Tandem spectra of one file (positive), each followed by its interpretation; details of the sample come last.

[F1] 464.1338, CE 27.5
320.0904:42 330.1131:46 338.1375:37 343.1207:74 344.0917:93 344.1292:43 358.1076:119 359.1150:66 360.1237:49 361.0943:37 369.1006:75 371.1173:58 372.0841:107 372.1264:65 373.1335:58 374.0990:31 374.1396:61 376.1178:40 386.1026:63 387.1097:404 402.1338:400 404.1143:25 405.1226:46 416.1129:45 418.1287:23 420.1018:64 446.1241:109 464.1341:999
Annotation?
C25H22NO8+; most likely C25H21NO8 as [M+H]+. No structure assigned.
Peak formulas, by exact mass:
  464.1341: C25H22NO8+ precursor
  446.1241: C25H20NO7+ (loss of H2O)
  418.1287: C24H20NO6+ (loss of CH2O2)
  416.1129: C24H18NO6+ (loss of CH4O2)
  405.1226: C23H19NO6+•
  404.1143: C23H18NO6+ (loss of C2H4O2)
  402.1338: C24H20NO5+ (loss of CH2O3)
  387.1097: C23H17NO5+•
  386.1026: C23H16NO5+ (loss of C2H6O3)
  376.1178: C22H18NO5+ (loss of C3H4O3)
  374.1396: C23H20NO4+ (loss of C2H2O4)
  372.0841: C19H16O8+•
  369.1006: C23H15NO4+•
  360.1237: C22H18NO4+ (loss of C3H4O4)
  359.1150: C22H17NO4+•
  358.1076: C22H16NO4+ (loss of C3H6O4)
  344.1292: C22H18NO3+ (loss of C3H4O5)
  344.0917: C21H14NO4+ (loss of C4H8O4)
  343.1207: C22H17NO3+•
  330.1131: C21H16NO3+ (loss of C4H6O5)
  320.0904: C16H16O7+•

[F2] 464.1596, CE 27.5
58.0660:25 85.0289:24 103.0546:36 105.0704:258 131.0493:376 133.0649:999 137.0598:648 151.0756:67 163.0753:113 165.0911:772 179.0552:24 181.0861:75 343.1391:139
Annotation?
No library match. Candidate ion formulas, none certain: C19H32NO8P2+, score 0.12. Low-mass fragments fit 105.0704 C8H9+.

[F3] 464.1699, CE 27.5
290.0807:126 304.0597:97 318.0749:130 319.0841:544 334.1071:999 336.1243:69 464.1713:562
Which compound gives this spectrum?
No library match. Candidate ion formulas, none certain: C26H26NO7+, score 0.82; C18H30N3O9S+, score 0.15. Top candidate: [M+H]+ of C26H25NO7. If C26H26NO7+: main product ions: 336.1243 C20H18NO4+, 334.1071 C20H16NO4+, 304.0597 C18H10NO4+, 290.0807 C18H12NO3+.

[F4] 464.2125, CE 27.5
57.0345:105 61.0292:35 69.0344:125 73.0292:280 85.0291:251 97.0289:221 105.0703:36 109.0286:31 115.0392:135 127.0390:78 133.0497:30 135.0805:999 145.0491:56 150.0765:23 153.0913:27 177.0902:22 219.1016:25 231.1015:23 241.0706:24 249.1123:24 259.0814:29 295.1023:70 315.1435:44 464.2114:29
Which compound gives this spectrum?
[M+NH4]+ of C20H30O11; a weak lead is COc1ccc(CCOC2OC(COC3OC(CO)C(O)C3O)C(O)C(O)C2O)cc1 or something close to it.
Candidates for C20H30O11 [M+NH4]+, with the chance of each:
  0.36 COc1ccc(CCOC2OC(COC3OC(CO)C(O)C3O)C(O)C(O)C2O)cc1
  0.04 COc1ccc(CCOC2OC(COC3OCC(O)C(O)C3O)C(O)C(O)C2O)cc1
  0.60 not listed
Peak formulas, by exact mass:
  464.2114: C20H34NO11+ precursor
  315.1435: C15H23O7+ (loss of C5H11NO4)
  295.1023: C11H19O9+ (loss of C9H15NO2)
  145.0491: C6H9O4+
  135.0805: C9H11O+
  127.0390: C6H7O3+
  115.0392: C5H7O3+
  97.0289: C5H5O2+
  85.0291: C4H5O2+
  73.0292: C3H5O2+
  69.0344: C4H5O+
  57.0345: C3H5O+

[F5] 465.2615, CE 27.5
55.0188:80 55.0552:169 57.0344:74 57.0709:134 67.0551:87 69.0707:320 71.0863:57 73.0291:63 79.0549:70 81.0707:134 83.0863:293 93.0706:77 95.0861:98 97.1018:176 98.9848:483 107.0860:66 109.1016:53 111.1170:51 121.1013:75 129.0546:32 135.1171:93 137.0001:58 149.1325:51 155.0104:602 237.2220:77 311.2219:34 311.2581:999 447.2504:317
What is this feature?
Probably LPG 16:1, C22H43O9P, as [M+H-H2O]+.
Peak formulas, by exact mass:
  447.2504: C22H40O7P+ (loss of H2O)
  311.2581: C19H35O3+ (loss of C3H7O5P)
  237.2220: C16H29O+
  155.0104: C3H8O5P+
  149.1325: C11H17+
  137.0001: C3H6O4P+
  135.1171: C10H15+
  121.1013: C9H13+
  111.1170: C8H15+
  109.1016: C8H13+
  107.0860: C8H11+
  98.9848: H4O4P+
  97.1018: C7H13+
  95.0861: C7H11+
  93.0706: C7H9+
  83.0863: C6H11+
  81.0707: C6H9+
  79.0549: C6H7+
  73.0291: C3H5O2+
  71.0863: C5H11+
  69.0707: C5H9+
  67.0551: C5H7+
  57.0709: C4H9+
  57.0344: C3H5O+
  55.0552: C4H7+
  55.0188: C3H3O+

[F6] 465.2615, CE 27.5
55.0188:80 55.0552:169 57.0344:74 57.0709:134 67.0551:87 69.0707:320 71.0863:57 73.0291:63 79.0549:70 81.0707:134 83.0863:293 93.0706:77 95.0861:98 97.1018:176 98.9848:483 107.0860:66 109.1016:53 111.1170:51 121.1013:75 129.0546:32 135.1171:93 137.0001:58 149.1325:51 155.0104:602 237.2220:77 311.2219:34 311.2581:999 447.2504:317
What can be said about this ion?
Probably LPG 16:1, C22H43O9P, as [M+H-H2O]+.
Peak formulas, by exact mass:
  447.2504: C22H40O7P+ (loss of H2O)
  311.2581: C19H35O3+ (loss of C3H7O5P)
  237.2220: C16H29O+
  155.0104: C3H8O5P+
  149.1325: C11H17+
  137.0001: C3H6O4P+
  135.1171: C10H15+
  121.1013: C9H13+
  111.1170: C8H15+
  109.1016: C8H13+
  107.0860: C8H11+
  98.9848: H4O4P+
  97.1018: C7H13+
  95.0861: C7H11+
  93.0706: C7H9+
  83.0863: C6H11+
  81.0707: C6H9+
  79.0549: C6H7+
  73.0291: C3H5O2+
  71.0863: C5H11+
  69.0707: C5H9+
  67.0551: C5H7+
  57.0709: C4H9+
  57.0344: C3H5O+
  55.0552: C4H7+
  55.0188: C3H3O+

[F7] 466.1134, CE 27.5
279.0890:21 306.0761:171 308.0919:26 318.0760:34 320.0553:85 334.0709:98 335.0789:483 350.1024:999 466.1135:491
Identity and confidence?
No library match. Candidate ion formulas, none certain: C24H20NO9+, score 0.81. If C24H20NO9+: peaks explained: 350.1024 C20H16NO5+, 334.0709 C19H12NO5+, 320.0553 C18H10NO5+, 306.0761 C18H12NO4+.

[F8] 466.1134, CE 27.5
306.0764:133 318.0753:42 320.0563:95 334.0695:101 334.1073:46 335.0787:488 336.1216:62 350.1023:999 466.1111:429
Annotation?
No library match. Candidate ion formulas, none certain: C24H20NO9+, score 0.83. If C24H20NO9+: fragments: 350.1023 C20H16NO5+, 334.1073 C20H16NO4+, 320.0563 C18H10NO5+, 318.0753 C19H12NO4+, 306.0764 C18H12NO4+.

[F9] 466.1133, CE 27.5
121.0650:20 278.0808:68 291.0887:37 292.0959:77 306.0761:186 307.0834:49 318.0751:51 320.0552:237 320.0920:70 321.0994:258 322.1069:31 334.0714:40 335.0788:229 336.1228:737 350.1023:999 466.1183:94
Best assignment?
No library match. Candidate ion formulas, none certain: C24H20NO9+, score 0.80. If C24H20NO9+: main product ions: 350.1023 C20H16NO5+, 336.1228 C20H18NO4+, 334.0714 C19H12NO5+, 320.0920 C19H14NO4+, 320.0552 C18H10NO5+, 318.0751 C19H12NO4+, 306.0761 C18H12NO4+, 292.0959 C18H14NO3+, 278.0808 C17H12NO3+. Precursor loses C6H10O4 to 320.0552.

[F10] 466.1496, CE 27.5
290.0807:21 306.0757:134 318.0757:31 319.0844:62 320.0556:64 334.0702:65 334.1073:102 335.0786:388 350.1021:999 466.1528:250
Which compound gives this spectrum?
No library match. Candidate ion formulas, none certain: C25H24NO8+, score 0.85. If C25H24NO8+: fragments: 350.1021 C20H16NO5+, 334.1073 C20H16NO4+, 334.0702 C19H12NO5+, 320.0556 C18H10NO5+, 306.0757 C18H12NO4+. Precursor loses C5H8O4 to 334.1073.

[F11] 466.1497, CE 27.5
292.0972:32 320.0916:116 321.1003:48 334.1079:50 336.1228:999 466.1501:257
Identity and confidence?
Tentative composition C25H24NO8+.
Peak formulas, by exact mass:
  466.1501: C25H24NO8+ precursor
  336.1228: C20H18NO4+ (loss of C5H6O4)
  334.1079: C20H16NO4+ (loss of C5H8O4)
  320.0916: C19H14NO4+ (loss of C6H10O4)

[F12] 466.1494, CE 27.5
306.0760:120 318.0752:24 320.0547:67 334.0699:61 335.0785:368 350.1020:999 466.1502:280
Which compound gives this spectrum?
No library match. Candidate ion formulas, none certain: C25H24NO8+, score 0.86; C17H28N3O10S+, score 0.12. If C25H24NO8+: main product ions: 350.1020 C20H16NO5+, 334.0699 C19H12NO5+, 320.0547 C18H10NO5+, 306.0760 C18H12NO4+.

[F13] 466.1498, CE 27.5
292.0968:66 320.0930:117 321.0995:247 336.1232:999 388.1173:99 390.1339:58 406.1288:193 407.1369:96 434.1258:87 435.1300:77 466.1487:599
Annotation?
Tentative composition C25H24NO8+.
Peak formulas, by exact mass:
  466.1487: C25H24NO8+ precursor
  406.1288: C23H20NO6+ (loss of C2H4O2)
  390.1339: C23H20NO5+ (loss of C2H4O3)
  388.1173: C23H18NO5+ (loss of C2H6O3)
  336.1232: C20H18NO4+ (loss of C5H6O4)
  321.0995: C19H15NO4+•
  320.0930: C19H14NO4+ (loss of C6H10O4)
  292.0968: C18H14NO3+ (loss of C7H10O5)

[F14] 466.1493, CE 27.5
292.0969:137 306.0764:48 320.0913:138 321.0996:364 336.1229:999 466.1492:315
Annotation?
Tentative composition C25H24NO8+.
Peak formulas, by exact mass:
  466.1492: C25H24NO8+ precursor
  336.1229: C20H18NO4+ (loss of C5H6O4)
  321.0996: C19H15NO4+•
  320.0913: C19H14NO4+ (loss of C6H10O4)
  306.0764: C18H12NO4+ (loss of C7H12O4)
  292.0969: C18H14NO3+ (loss of C7H10O5)

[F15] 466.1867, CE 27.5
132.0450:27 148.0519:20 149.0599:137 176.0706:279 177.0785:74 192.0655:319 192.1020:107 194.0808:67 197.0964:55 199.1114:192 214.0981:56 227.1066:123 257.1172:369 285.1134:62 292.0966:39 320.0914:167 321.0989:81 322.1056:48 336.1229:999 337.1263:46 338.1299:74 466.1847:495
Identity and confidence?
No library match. Candidate ion formulas, none certain: C26H28NO7+, score 0.84. Top candidate: [M+H]+ of C26H27NO7. If C26H28NO7+: main product ions: 336.1229 C20H18NO4+, 320.0914 C19H14NO4+, 285.1134 C17H17O4+, 257.1172 C16H17O3+, 227.1066 C15H15O2+, 199.1114 C14H15O+, 197.0964 C14H13O+, 194.0808 C10H12NO3+, 192.1020 C11H14NO2+, 192.0655 C10H10NO3+, 176.0706 C10H10NO2+, 149.0599 C9H9O2+.

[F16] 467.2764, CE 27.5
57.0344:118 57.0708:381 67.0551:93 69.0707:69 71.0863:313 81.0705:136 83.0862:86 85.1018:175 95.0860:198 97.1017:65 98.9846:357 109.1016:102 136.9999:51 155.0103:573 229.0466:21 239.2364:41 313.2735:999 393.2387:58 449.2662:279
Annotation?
Tentative composition C22H44O8P+.
Peak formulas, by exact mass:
  449.2662: C22H42O7P+ (loss of H2O)
  393.2387: C19H38O6P+ (loss of C3H6O2)
  313.2735: C19H37O3+ (loss of C3H7O5P)
  239.2364: C16H31O+
  155.0103: C3H8O5P+
  136.9999: C3H6O4P+
  109.1016: C8H13+
  98.9846: H4O4P+
  97.1017: C7H13+
  95.0860: C7H11+
  85.1018: C6H13+
  83.0862: C6H11+
  81.0705: C6H9+
  71.0863: C5H11+
  69.0707: C5H9+
  67.0551: C5H7+
  57.0708: C4H9+
  57.0344: C3H5O+

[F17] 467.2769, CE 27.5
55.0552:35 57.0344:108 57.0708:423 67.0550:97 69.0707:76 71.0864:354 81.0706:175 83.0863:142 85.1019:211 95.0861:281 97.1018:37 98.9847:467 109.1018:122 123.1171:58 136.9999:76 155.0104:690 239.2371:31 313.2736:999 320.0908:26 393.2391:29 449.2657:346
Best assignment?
Tentative composition C22H44O8P+.
Peak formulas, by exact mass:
  449.2657: C22H42O7P+ (loss of H2O)
  313.2736: C19H37O3+ (loss of C3H7O5P)
  155.0104: C3H8O5P+
  136.9999: C3H6O4P+
  123.1171: C9H15+
  109.1018: C8H13+
  98.9847: H4O4P+
  95.0861: C7H11+
  85.1019: C6H13+
  83.0863: C6H11+
  81.0706: C6H9+
  71.0864: C5H11+
  69.0707: C5H9+
  67.0550: C5H7+
  57.0708: C4H9+
  57.0344: C3H5O+

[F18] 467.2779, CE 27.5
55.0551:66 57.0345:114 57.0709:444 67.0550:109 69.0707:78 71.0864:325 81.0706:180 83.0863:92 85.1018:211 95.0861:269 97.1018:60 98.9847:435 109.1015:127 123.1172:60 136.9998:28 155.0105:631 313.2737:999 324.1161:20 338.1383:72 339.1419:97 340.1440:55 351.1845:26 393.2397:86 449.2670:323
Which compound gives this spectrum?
Tentative composition C22H44O8P+. Class: Glycerophospholipids.
Peak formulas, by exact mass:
  449.2670: C22H42O7P+ (loss of H2O)
  393.2397: C19H38O6P+ (loss of C3H6O2)
  313.2737: C19H37O3+ (loss of C3H7O5P)
  155.0105: C3H8O5P+
  123.1172: C9H15+
  109.1015: C8H13+
  98.9847: H4O4P+
  97.1018: C7H13+
  95.0861: C7H11+
  85.1018: C6H13+
  83.0863: C6H11+
  81.0706: C6H9+
  71.0864: C5H11+
  69.0707: C5H9+
  67.0550: C5H7+
  57.0709: C4H9+
  57.0345: C3H5O+
  55.0551: C4H7+

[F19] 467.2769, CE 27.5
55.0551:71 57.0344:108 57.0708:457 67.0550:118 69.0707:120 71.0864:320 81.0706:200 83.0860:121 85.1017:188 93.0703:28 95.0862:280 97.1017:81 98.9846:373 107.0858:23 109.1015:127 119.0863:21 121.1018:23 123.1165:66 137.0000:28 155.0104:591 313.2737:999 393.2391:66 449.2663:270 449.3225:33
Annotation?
Tentative composition C22H44O8P+. Class: Glycerophospholipids.
Peak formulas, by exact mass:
  449.2663: C22H42O7P+ (loss of H2O)
  393.2391: C19H38O6P+ (loss of C3H6O2)
  313.2737: C19H37O3+ (loss of C3H7O5P)
  155.0104: C3H8O5P+
  123.1165: C9H15+
  109.1015: C8H13+
  98.9846: H4O4P+
  97.1017: C7H13+
  95.0862: C7H11+
  85.1017: C6H13+
  83.0860: C6H11+
  81.0706: C6H9+
  71.0864: C5H11+
  69.0707: C5H9+
  67.0550: C5H7+
  57.0708: C4H9+
  57.0344: C3H5O+
  55.0551: C4H7+

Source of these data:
Organism listed for the study: Coptis chinensis
MS platform: Q Exactive
Dataset: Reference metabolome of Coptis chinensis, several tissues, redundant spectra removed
